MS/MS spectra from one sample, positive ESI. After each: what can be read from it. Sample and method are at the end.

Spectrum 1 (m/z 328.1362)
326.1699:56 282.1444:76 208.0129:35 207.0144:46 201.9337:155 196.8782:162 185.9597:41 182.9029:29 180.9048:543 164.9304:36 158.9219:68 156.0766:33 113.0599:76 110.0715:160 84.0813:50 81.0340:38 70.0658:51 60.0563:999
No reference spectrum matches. No formula scored well. By mass alone: 110.0715 C5H8N3+, 84.0813 C5H10N+, 70.0658 C4H8N+. Observed at 20 s.

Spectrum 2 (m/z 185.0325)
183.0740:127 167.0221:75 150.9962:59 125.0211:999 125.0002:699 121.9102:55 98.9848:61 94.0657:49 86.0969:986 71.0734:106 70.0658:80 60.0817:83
Best ion formula, uncertain: C5H10KN2O3+. This ion alone may not settle the call. Observed at 16 s.

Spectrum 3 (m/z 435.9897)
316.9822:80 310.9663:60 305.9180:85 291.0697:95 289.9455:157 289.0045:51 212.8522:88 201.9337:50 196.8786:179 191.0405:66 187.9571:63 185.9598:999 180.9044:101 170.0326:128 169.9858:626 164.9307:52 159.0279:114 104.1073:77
Reads as inorganic or metal-containing ion. Observed at 18 s.

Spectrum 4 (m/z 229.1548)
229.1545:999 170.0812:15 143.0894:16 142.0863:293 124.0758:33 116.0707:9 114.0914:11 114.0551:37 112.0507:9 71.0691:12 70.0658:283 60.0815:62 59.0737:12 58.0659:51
[M]+ of C11H21N2O3, probably Tmap, CC(C(=O)N1CCCC1C(=O)[O-])[N+](C)(C)C. Likely class: Carboxylic acids and derivatives. Observed at 16 s.
Assigned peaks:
m/z 58.0659 C3H8N+
m/z 60.0815 C3H10N+ protonated trimethylamine
m/z 70.0658 C4H8N+ pyrrolinium (proline/pyrrolidine immonium)
m/z 114.0551 C5H8NO2+
m/z 124.0758 C7H10NO+
m/z 142.0863 C7H12NO2+
m/z 170.0812 C8H12NO3+
m/z 229.1545 C11H21N2O3+ precursor
Candidates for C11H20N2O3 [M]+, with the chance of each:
Tmap, CC(C(=O)N1CCCC1C(=O)[O-])[N+](C)(C)C (0.71)
something else (0.29)

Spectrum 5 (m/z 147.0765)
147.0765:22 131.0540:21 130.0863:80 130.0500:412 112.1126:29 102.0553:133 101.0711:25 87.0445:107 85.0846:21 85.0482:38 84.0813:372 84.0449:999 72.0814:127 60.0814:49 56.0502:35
[M+H]+ of C5H10N2O3, probably Glutamine, NC(=O)CCC(N)C(=O)O. Observed at 19 s.
Assigned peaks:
m/z 60.0814 C3H10N+
m/z 72.0814 C4H10N+
m/z 84.0449 C4H6NO+
m/z 87.0445 C4H7O2+
m/z 102.0553 C4H8NO2+
m/z 130.0500 C5H8NO3+
m/z 147.0765 C5H11N2O3+ precursor
Candidates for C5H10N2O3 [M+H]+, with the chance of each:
Glutamine, NC(=O)CCC(N)C(=O)O (0.89)
something else (0.11)

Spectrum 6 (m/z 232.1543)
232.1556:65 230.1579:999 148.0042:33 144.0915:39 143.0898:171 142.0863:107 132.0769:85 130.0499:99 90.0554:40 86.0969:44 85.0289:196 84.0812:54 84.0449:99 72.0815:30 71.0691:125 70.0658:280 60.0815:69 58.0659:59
Composition C11H22NO4+; not identified further. A better scan would help confirm this. Much of the strong signal is not assigned to this ion. Observed at 23 s.

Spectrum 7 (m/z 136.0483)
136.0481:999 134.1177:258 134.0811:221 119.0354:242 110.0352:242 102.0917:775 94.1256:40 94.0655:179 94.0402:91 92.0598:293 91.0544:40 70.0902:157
Best ion formula, uncertain: C4H7N3NaO+. This ion alone may not settle the call. Observed at 16 s.

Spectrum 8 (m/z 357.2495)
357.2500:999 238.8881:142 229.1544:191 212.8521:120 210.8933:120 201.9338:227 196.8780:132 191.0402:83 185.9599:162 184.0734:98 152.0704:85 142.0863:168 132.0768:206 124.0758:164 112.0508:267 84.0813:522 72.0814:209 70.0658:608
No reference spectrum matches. Candidate ion formulas, none certain: C17H33N4O4+ (score 0.12, explains 62%). By mass alone: 112.0508 C4H6N3O+, 84.0813 C5H10N+, 72.0814 C4H10N+, 70.0658 C4H8N+. Observed at 18 s.

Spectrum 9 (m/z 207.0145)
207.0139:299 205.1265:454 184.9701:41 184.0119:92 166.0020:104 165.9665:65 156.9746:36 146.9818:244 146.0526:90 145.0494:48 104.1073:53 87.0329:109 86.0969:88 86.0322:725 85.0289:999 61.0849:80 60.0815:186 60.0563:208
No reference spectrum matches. No formula scored well. Observed at 16 s.

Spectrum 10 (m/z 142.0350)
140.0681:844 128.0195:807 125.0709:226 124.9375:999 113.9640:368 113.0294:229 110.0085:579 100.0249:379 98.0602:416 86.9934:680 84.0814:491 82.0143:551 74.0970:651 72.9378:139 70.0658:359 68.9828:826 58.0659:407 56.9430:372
Reads as inorganic or metal-containing ion. A better scan would help confirm this. Observed at 18 s.

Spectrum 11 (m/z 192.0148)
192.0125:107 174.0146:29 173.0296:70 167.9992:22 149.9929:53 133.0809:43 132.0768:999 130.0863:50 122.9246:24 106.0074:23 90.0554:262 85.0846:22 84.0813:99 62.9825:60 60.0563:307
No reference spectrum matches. No formula scored well. Observed at 16 s.

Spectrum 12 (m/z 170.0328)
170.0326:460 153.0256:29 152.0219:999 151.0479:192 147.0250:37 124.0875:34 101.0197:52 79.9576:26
Tentatively Creatine, CN(CC(=O)O)C(=N)N (C4H9N3O2, [M+K]+). This ion alone may not settle the call. Observed at 15 s.
Assigned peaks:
m/z 152.0219 C4H7KN3O+
m/z 170.0326 C4H9KN3O2+ precursor

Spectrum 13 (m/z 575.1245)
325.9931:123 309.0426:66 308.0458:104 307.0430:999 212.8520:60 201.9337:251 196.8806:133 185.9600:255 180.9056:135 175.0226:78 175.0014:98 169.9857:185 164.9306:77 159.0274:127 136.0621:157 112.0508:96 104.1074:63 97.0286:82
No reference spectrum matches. No formula scored well. By mass alone: 112.0508 C4H6N3O+, 104.1074 C5H14NO+. Observed at 23 s.

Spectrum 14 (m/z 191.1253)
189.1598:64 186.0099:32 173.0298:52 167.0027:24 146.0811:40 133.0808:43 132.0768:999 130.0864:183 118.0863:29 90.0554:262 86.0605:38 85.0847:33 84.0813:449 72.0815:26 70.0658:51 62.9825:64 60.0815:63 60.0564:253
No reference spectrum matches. No formula scored well. By mass alone: 84.0813 C5H10N+. Observed at 19 s.

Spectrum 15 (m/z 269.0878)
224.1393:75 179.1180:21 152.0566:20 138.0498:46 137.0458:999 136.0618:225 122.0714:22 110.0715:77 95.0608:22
[M+H]+ of C10H12N4O5, probably Inosine, O=c1nc[nH]c2c1ncn2C1OC(CO)C(O)C1O. Likely class: Purine nucleosides. Observed at 22 s.
Assigned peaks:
m/z 110.0715 C5H8N3+
m/z 136.0618 C4H10NO4+
m/z 137.0458 C5H5N4O+ (*n1cnc2c(=O)nc[nH]c21)
Candidates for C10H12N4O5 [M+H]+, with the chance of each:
Inosine, O=c1nc[nH]c2c1ncn2C1OC(CO)C(O)C1O (0.89)
something else (0.11)

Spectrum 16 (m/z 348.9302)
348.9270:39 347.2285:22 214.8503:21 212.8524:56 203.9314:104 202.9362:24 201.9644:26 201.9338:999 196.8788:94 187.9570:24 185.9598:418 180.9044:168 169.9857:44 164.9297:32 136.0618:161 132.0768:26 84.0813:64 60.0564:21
Reads as inorganic or metal-containing ion. Observed at 18 s.

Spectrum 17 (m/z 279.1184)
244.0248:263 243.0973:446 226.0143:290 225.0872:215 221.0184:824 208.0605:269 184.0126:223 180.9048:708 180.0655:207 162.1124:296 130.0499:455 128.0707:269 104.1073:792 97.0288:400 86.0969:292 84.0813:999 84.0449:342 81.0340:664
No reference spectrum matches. No formula scored well. Mass differences fit 3 H2O to 225.0872. By mass alone: 130.0499 C5H8NO3+, 104.1073 C5H14NO+, 86.0969 C5H12N+, 84.0813 C5H10N+, 84.0449 C4H6NO+, 81.0340 C5H5O+. Observed at 21 s.

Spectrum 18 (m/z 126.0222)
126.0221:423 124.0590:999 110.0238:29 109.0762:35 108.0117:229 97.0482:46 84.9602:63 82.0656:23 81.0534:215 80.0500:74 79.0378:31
Composition C2H8NO3S+; not identified further. Much of the strong signal is not assigned to this ion. Observed at 22 s.

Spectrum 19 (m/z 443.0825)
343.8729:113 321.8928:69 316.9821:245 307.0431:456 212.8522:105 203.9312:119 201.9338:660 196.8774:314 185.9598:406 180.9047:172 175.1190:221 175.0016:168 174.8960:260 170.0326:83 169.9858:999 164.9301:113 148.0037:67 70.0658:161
Reads as inorganic or metal-containing ion. Observed at 20 s.

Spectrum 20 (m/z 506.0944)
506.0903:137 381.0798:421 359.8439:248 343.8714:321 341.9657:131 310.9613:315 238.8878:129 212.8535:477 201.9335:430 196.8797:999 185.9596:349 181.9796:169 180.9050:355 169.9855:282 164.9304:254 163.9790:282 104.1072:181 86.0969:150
Reads as inorganic or metal-containing ion. Observed at 21 s.

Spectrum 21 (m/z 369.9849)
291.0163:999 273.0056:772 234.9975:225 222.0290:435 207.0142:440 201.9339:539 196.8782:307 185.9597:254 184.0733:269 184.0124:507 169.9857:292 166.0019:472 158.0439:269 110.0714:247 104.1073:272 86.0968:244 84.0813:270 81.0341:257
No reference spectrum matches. No formula scored well. By mass alone: 110.0714 C5H8N3+, 104.1073 C5H14NO+, 86.0968 C5H12N+, 84.0813 C5H10N+, 81.0341 C5H5O+. Observed at 20 s.

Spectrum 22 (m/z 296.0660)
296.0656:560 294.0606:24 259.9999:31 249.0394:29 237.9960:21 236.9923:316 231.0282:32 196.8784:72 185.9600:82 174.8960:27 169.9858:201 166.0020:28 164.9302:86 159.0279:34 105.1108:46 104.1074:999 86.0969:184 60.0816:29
[M+K]+ of C8H20NO6P, probably Glycero-3-phosphocholine, C[N+](C)(C)CCOP(=O)([O-])OCC(O)CO. Observed at 16 s.
Assigned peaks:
m/z 86.0969 C5H12N+
m/z 104.1074 C5H14NO+ choline
m/z 236.9923 C5H11KO6P+ (*CCOP(=O)([O-])OCC(O)CO)
m/z 296.0656 C8H20KNO6P+ precursor
Candidates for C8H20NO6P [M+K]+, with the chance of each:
Glycero-3-phosphocholine, C[N+](C)(C)CCOP(=O)([O-])OCC(O)CO (0.80)
something else (0.20)

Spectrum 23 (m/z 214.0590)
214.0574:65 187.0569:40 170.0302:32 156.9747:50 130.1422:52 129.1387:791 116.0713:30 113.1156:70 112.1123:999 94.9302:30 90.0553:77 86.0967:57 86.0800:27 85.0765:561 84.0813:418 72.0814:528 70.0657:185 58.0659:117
Best ion formula, uncertain: C6H13KN3O3+. This spectrum alone may not be enough to confirm it. Observed at 20 s.
Assigned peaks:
m/z 58.0659 C3H8N+
m/z 70.0657 C4H8N+
m/z 72.0814 C4H10N+
m/z 84.0813 C5H10N+
m/z 85.0765 C4H9N2+
m/z 86.0967 C5H12N+
m/z 90.0553 C3H8NO2+
m/z 214.0574 C6H13KN3O3+ precursor

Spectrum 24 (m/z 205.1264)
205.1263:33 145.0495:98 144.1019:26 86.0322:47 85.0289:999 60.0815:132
Composition C9H18NO4+; not identified further. Likely class: Carboxylic acids and derivatives. The selected precursor is its M+1 isotope peak. Observed at 21 s.

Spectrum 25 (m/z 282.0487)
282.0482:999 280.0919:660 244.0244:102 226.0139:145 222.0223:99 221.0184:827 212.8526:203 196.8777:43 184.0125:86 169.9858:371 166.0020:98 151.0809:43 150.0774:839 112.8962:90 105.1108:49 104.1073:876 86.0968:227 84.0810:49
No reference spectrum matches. No formula scored well. Observed at 16 s.

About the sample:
Source: Mus musculus
MS platform: Q Exactive
Run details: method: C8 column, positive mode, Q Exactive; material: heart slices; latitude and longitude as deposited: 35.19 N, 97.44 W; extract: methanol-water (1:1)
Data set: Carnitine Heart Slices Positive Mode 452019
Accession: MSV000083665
